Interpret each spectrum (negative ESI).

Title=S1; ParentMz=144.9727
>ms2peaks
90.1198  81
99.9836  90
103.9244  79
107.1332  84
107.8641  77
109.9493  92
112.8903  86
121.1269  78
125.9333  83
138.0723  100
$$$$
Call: Likely inorganic or metal-containing ion. Retention 0.1 min. Collision energy 30.

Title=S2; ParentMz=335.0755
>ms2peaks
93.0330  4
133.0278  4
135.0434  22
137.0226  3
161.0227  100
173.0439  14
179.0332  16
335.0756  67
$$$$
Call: Tentative formulas, best first: C10H16N4O7P- (score 0.81, explains 93%). Top candidate: [M-H]- of C10H17N4O7P. Retention 0.5 min. Collision energy 30.

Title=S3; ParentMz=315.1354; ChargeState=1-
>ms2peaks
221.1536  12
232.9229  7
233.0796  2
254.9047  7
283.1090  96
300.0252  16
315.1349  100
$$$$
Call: Tentative formulas, best first: C15H24O5P- (score 0.51, explains 56%). Top candidate: [M-H]- of C15H25O5P. Under C15H24O5P-: fragments: 283.1090 C14H20O4P-, 221.1536 C14H21O2-. Losses from the precursor: CH4O to 283.1090. Retention 0.5 min. Collision energy 30.

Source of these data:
Organism or sample type: Homo sapiens
MS platform: Thermo Q Exactive Plus Orbitrap
Preparation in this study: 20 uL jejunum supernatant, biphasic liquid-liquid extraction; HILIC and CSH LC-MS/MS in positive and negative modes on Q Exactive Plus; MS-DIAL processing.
Sample metadata: method: CSH, negative mode; time: time point 12; material: jejunum lumen supernatant; factor: Time point 12
Project: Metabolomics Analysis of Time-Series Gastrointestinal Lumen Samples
